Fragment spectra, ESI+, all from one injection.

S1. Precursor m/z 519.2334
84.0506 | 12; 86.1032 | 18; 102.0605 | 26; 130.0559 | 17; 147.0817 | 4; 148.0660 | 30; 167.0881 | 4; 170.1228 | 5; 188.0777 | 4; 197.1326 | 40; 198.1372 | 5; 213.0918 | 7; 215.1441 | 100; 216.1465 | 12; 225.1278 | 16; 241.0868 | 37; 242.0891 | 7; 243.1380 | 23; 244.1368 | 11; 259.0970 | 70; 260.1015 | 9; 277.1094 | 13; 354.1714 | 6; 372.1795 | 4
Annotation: C21H35N4O11+; most likely C21H34N4O11 as [M+H]+. No structure assigned. A better scan would help confirm this. Retention 78 s.
Possible structures for C21H34N4O11 [M+H]+ (probability): CC(C)CC(NC(=O)C(N)CCC(=O)O)C(=O)NC(CCC(=O)O)C(=O)NC(CCC(=O)O)C(=O)O (in silico), p=0.12; other, p=0.88

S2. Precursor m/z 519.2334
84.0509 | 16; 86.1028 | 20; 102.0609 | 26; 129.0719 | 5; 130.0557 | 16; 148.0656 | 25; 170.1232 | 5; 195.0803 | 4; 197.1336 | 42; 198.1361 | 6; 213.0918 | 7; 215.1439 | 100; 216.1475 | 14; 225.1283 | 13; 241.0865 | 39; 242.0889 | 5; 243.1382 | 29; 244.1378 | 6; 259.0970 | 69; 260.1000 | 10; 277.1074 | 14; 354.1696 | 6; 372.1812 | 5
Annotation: C21H35N4O11+; most likely C21H34N4O11 as [M+H]+. No structure assigned. Class: Polypeptides. A better scan would help confirm this. Retention 85 s.
Possible structures for C21H34N4O11 [M+H]+ (probability): CC(C)CC(NC(=O)C(N)CCC(=O)O)C(=O)NC(CCC(=O)O)C(=O)NC(CCC(=O)O)C(=O)O (in silico), p=0.12; other, p=0.88

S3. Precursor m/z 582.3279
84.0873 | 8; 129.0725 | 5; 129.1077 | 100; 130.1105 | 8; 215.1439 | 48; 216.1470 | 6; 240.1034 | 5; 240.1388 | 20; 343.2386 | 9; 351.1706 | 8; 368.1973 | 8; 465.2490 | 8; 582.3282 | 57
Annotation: C26H44N7O8+; most likely C26H43N7O8 as [M+H]+. No structure assigned. Retention 69 s.

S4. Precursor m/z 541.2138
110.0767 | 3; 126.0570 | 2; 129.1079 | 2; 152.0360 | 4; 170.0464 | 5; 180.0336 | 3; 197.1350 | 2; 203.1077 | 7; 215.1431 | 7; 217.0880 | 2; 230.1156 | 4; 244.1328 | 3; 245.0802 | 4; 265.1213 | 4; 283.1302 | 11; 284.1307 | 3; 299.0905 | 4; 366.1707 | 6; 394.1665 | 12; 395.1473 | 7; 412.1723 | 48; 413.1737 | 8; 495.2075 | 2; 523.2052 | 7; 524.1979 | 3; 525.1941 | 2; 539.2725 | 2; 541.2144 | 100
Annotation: Losses from the precursor: H2O to 523.2052, C5H7NO3 to 412.1723. Assigned ions: 523.2052 C21H32N4NaO10+, 394.1665 C14H29NNaO10+, 217.0880 C13H13O3+, 203.1077 C13H15O2+, 170.0464 C7H8NO4+, 152.0360 C7H6NO3+. Best ion formula, uncertain: C21H34N4NaO11+. Retention 91 s.

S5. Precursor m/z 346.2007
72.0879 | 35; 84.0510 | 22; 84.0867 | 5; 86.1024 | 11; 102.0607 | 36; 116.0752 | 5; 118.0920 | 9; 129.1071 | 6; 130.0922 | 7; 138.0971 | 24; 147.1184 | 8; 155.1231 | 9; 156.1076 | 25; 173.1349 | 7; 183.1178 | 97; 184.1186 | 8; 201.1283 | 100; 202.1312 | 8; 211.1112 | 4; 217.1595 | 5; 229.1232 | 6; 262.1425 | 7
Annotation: Best ion formula, uncertain: C15H28N3O6+. This spectrum alone may not be enough to confirm it. Retention 94 s.
Possible structures for C15H27N3O6 [M+H]+ (probability): Leu-Val-Asp, CC(C)CC(N)C(=O)NC(C(=O)NC(CC(=O)O)C(=O)O)C(C)C, p=0.24; Ile-Val-Asp, CCC(C)C(N)C(=O)NC(C(=O)NC(CC(=O)O)C(=O)O)C(C)C, p=0.06; other, p=0.70

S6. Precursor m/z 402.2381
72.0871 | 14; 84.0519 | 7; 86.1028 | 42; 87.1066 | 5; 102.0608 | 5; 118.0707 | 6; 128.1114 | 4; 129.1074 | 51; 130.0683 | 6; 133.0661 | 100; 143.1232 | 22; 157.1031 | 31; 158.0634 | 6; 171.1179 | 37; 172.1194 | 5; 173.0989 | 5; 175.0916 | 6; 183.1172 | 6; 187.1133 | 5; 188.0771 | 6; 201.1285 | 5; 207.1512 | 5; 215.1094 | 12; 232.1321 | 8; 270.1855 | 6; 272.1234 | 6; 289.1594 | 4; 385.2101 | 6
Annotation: Best ion formula, uncertain: C17H32N5O6+. This spectrum alone may not be enough to confirm it. Retention 80 s.

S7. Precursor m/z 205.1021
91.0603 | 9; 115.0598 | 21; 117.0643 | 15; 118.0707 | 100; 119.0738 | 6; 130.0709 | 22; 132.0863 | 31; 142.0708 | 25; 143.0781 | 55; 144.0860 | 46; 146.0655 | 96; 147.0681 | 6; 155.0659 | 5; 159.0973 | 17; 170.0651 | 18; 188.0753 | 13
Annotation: Losses from the precursor: NH3 to 188.0753, H2O + NH3 to 170.0651, CH2O2 to 159.0973, C2H5NO2 to 130.0709. Formula: undetermined. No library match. Retention 74 s.

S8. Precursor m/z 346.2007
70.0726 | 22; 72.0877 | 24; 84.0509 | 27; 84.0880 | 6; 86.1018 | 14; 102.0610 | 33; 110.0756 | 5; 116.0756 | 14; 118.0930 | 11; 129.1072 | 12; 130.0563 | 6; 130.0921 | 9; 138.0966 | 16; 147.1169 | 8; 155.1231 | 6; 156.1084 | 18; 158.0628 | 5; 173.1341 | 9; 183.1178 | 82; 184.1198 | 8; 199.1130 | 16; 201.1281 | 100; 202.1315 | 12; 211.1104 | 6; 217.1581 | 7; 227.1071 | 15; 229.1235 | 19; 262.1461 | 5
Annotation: Best ion formula, uncertain: C15H28N3O6+. This spectrum alone may not be enough to confirm it. Retention 76 s.
Possible structures for C15H27N3O6 [M+H]+ (probability): Leu-Val-Asp, CC(C)CC(N)C(=O)NC(C(=O)NC(CC(=O)O)C(=O)O)C(C)C, p=0.24; Ile-Val-Asp, CCC(C)C(N)C(=O)NC(C(=O)NC(CC(=O)O)C(=O)O)C(C)C, p=0.06; other, p=0.70

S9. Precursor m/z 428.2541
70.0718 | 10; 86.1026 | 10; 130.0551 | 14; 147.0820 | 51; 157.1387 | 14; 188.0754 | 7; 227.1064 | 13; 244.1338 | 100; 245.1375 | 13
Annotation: Peaks explained: 227.1064 C15H15O2+, 147.0820 C10H11O+. Best ion formula, uncertain: C19H34N5O6+. Much of the strong signal is not assigned to this ion. Retention 71 s.

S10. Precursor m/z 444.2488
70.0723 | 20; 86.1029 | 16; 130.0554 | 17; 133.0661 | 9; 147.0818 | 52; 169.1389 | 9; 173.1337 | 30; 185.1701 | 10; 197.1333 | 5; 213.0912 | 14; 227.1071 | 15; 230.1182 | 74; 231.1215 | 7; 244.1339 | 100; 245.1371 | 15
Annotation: Best ion formula, uncertain: C19H34N5O7+. A better scan would help confirm this. Retention 70 s.

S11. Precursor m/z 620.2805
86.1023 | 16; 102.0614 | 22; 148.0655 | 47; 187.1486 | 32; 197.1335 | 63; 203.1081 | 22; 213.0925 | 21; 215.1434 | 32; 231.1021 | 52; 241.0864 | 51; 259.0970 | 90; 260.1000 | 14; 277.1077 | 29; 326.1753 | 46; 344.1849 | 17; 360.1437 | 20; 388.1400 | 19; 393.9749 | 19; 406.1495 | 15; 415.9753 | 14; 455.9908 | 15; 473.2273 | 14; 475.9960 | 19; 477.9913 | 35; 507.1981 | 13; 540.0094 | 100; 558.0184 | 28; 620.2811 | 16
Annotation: Main product ions: 231.1021 C14H15O3+, 197.1335 C15H17+. C25H42N5O13+; most likely C25H41N5O13 as [M+H]+. No structure assigned. Class: Polypeptides. Retention 70 s.

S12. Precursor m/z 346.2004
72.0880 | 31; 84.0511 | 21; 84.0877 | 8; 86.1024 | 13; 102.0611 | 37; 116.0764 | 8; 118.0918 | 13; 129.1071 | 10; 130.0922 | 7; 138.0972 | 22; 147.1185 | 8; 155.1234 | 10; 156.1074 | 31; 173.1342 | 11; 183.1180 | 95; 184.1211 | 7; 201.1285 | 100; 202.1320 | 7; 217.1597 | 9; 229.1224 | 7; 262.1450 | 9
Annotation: Best ion formula, uncertain: C15H28N3O6+. This spectrum alone may not be enough to confirm it. Retention 92 s.
Possible structures for C15H27N3O6 [M+H]+ (probability): Leu-Val-Asp, CC(C)CC(N)C(=O)NC(C(=O)NC(CC(=O)O)C(=O)O)C(C)C, p=0.24; Ile-Val-Asp, CCC(C)C(N)C(=O)NC(C(=O)NC(CC(=O)O)C(=O)O)C(C)C, p=0.06; other, p=0.70

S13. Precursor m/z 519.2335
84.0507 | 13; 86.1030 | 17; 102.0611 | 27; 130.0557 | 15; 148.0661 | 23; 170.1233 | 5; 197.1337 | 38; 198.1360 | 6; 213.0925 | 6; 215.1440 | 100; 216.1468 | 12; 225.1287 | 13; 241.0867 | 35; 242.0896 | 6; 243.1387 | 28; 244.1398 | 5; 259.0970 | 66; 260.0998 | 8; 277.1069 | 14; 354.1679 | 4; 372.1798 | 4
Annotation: C21H35N4O11+; most likely C21H34N4O11 as [M+H]+. No structure assigned. A better scan would help confirm this. Retention 87 s.
Possible structures for C21H34N4O11 [M+H]+ (probability): CC(C)CC(NC(=O)C(N)CCC(=O)O)C(=O)NC(CCC(=O)O)C(=O)NC(CCC(=O)O)C(=O)O (in silico), p=0.11; other, p=0.89

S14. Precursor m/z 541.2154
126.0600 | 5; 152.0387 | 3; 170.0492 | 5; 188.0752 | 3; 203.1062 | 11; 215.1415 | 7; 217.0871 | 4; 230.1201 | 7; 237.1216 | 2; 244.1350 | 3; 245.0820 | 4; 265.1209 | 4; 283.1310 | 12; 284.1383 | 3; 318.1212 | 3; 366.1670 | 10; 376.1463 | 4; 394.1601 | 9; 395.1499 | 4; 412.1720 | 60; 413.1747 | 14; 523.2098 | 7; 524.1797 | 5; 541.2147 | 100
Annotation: Losses from the precursor: C5H7NO3 to 412.1720. Fragment formulas: 230.1201 C14H16NO2+, 217.0871 C13H13O3+. Best ion formula, uncertain: C21H34N4NaO11+. Retention 94 s.

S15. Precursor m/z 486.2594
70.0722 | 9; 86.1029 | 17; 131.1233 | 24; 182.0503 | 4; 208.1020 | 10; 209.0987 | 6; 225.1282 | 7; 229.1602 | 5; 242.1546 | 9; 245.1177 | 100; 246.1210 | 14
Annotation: Assigned ions: 245.1177 C15H17O3+, 242.1546 C16H20NO+, 225.1282 C16H17O+. Best ion formula, uncertain: C21H36N5O8+. Retention 68 s.

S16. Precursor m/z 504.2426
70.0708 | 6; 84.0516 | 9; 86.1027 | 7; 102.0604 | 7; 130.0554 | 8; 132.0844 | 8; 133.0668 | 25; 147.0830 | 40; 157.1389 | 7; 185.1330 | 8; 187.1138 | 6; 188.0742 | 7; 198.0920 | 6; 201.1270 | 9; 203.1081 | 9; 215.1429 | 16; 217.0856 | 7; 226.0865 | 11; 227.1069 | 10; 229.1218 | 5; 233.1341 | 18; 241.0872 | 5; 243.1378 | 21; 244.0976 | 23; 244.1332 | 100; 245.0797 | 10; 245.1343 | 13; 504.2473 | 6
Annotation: Candidate ion formulas, none certain: C27H38NO6S+, score 0.16. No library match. Retention 84 s.

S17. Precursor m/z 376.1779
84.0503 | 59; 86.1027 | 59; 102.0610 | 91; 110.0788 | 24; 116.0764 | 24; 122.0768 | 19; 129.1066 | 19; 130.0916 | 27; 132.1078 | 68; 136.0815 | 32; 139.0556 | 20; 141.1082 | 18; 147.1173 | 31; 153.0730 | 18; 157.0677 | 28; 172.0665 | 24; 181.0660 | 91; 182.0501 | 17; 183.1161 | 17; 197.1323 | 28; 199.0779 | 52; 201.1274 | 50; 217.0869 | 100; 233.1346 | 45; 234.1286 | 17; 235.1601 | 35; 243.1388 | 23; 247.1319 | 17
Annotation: Losses from the precursor: C5H7NO3 to 247.1319, C2H8NO4P to 235.1601. Fragments with one fitting formula: 147.1173 C11H15+. Formula: undetermined. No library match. Retention 73 s.

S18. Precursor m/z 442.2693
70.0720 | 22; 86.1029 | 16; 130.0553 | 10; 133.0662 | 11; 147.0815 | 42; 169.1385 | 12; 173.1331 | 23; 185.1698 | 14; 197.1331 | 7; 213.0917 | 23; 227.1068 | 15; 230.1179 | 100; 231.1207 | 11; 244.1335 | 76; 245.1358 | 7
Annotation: C20H36N5O6+; most likely C20H35N5O6 as [M+H]+. No structure assigned. A better scan would help confirm this. Retention 77 s.
Possible structures for C20H35N5O6 [M+H]+ (probability): CCC(C)C(N)C(=O)NC(C(=O)N1CCCC1C(=O)NC(CC(N)=O)C(=O)O)C(C)C (in silico), p=0.07; CC(C)CC(N)C(=O)NC(C(=O)N1CCCC1C(=O)NC(CC(N)=O)C(=O)O)C(C)C (in silico), p=0.03; other, p=0.90

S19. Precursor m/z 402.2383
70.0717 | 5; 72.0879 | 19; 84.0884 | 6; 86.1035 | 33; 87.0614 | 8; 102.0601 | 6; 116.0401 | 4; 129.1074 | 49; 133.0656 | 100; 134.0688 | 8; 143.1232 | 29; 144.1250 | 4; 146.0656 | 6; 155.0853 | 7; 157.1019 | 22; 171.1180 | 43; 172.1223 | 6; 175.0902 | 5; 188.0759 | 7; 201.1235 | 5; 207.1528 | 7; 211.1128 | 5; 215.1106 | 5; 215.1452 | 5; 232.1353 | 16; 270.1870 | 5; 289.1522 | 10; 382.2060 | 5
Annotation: Best ion formula, uncertain: C17H32N5O6+. This spectrum alone may not be enough to confirm it. Retention 81 s.

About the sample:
Sample origin: Staphylococcus aureus
Mass spectrometer: maXis
Preparation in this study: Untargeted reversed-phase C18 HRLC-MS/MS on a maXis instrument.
Run details: medium: RPMI; method: RP-C18 untargeted LC-MS/MS, maXis
Project: UCSD U01 iARM Set01 COM01 RPMI Metabolomics Untargeted RP-C18
Tags: UCSD U01
